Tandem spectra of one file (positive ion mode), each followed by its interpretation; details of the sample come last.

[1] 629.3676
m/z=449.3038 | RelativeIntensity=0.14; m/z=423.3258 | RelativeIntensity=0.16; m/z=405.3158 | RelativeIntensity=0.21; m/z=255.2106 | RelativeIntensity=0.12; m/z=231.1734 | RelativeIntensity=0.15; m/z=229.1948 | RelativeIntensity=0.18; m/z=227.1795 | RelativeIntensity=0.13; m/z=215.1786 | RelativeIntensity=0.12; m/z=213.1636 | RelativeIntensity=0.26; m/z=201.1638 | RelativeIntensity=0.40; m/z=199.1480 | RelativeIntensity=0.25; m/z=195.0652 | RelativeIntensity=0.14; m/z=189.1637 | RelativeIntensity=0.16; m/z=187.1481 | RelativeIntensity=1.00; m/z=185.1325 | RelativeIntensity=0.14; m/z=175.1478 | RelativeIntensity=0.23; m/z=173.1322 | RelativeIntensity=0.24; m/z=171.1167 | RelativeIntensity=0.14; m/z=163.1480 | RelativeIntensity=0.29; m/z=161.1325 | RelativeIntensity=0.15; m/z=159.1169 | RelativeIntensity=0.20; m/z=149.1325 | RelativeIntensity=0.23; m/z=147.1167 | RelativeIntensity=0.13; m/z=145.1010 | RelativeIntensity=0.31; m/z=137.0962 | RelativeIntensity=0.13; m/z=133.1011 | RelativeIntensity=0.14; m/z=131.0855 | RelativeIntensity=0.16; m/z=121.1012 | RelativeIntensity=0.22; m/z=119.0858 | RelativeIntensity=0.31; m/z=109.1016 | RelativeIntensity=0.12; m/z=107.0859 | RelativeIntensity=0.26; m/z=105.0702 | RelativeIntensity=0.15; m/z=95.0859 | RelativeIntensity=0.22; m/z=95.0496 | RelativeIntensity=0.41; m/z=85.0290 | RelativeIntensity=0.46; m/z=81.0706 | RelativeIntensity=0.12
Precursor loses C6H12O6 to 449.3038. Candidate ion formulas, none certain: C36H53O9+ (score 0.75, explains 100%). If right, neutral C36H52O9, [M+H]+. Under C36H53O9+: main product ions: 423.3258 C29H43O2+, 405.3158 C29H41O+, 255.2106 C19H27+, 229.1948 C17H25+, 227.1795 C17H23+, 213.1636 C16H21+, 201.1638 C15H21+, 199.1480 C15H19+, 195.0652 C10H11O4+, 189.1637 C14H21+, 187.1481 C14H19+, 185.1325 C14H17+, 175.1478 C13H19+, 173.1322 C13H17+, 171.1167 C13H15+, 163.1480 C12H19+, 161.1325 C12H17+, 159.1169 C12H15+, 149.1325 C11H17+, 147.1167 C11H15+, 145.1010 C11H13+, 137.0962 C9H13O+, 133.1011 C10H13+, 131.0855 C10H11+, 121.1012 C9H13+, 119.0858 C9H11+, 109.1016 C8H13+, 107.0859 C8H11+, 105.0702 C8H9+, 95.0859 C7H11+, 95.0496 C6H7O+, 85.0290 C4H5O2+, 81.0706 C6H9+. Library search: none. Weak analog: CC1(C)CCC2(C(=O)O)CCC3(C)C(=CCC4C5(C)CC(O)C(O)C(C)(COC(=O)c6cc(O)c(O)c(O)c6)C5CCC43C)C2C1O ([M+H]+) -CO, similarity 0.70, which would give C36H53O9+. Retention time: 3.7 min.

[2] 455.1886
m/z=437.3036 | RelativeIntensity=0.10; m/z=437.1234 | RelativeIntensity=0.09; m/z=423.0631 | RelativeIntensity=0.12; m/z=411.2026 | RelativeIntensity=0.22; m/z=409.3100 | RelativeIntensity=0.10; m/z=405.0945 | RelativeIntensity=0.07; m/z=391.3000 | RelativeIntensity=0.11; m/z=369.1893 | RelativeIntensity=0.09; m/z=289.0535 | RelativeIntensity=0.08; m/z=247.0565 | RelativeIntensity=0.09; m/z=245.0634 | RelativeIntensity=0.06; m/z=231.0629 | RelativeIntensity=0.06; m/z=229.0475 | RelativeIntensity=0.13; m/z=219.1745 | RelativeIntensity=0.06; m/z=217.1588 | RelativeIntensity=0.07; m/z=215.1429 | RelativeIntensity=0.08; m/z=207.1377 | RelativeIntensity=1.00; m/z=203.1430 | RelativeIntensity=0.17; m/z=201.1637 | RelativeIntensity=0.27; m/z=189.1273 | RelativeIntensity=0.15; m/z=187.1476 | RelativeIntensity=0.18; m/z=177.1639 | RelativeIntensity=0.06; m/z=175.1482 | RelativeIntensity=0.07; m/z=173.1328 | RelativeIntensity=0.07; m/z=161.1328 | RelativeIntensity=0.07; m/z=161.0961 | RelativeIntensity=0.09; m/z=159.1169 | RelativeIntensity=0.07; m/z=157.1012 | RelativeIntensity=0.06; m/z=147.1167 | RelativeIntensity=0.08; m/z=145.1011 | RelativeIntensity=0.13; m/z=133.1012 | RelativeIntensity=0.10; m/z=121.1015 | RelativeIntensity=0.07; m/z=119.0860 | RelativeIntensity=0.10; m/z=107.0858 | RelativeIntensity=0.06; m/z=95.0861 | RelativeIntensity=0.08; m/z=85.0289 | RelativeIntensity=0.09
Low-mass fragments fit 173.1328 C13H17+, 161.1328 C12H17+, 159.1169 C12H15+, 157.1012 C12H13+, 147.1167 C11H15+, 145.1011 C11H13+, 133.1012 C10H13+, 121.1015 C9H13+, 119.0860 C9H11+, 107.0858 C8H11+, 95.0861 C7H11+, 85.0289 C4H5O2+. No confident formula. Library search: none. Retention time: 3.9 min.

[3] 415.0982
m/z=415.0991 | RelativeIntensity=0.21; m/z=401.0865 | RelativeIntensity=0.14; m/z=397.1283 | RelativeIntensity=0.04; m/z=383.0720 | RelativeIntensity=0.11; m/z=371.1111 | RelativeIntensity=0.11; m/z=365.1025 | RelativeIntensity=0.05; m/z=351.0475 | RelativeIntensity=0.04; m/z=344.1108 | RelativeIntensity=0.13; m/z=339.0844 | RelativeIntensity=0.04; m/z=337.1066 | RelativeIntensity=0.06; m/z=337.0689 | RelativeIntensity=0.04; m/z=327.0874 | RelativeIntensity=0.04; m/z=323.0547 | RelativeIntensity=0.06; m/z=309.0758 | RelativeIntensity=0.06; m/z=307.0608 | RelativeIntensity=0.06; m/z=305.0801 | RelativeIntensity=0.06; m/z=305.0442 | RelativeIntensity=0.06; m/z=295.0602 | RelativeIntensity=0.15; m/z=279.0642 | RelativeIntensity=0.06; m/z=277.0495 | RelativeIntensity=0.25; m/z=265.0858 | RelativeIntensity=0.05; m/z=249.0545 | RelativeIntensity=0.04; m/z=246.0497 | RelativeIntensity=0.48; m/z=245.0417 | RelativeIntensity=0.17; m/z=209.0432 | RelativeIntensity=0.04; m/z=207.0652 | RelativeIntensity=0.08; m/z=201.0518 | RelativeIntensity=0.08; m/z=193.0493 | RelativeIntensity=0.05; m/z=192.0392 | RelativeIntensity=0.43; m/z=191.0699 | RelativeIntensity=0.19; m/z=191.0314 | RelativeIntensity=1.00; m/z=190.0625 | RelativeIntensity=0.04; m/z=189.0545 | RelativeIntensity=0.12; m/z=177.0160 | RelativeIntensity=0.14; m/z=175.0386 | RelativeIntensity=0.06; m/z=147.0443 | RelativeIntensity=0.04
Precursor loses CH4O to 383.0720. Candidate ion formulas, none certain: C19H20NaO9+ (score 0.16, explains 96%). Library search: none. Retention time: 3.9 min.

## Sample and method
Sample origin: Stachytarpheta cayennensis
MS platform: Q Exactive
Run details: material: plant; method: C18 reverse phase, positive mode, Q Exactive; extract: methanol-water (4:1); latitude and longitude as deposited: 21.64 N, 158.06 W
Dataset: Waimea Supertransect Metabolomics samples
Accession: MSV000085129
